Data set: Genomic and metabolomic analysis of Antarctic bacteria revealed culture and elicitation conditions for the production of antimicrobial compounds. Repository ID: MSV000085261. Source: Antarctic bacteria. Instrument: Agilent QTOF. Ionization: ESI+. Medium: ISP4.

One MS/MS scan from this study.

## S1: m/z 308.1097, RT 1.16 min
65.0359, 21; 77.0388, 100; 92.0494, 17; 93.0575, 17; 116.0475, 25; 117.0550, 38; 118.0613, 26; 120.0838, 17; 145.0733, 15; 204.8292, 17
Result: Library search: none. Formula: undetermined. Fragments with one fitting formula: 92.0494 C6H6N+, 77.0388 C6H5+.
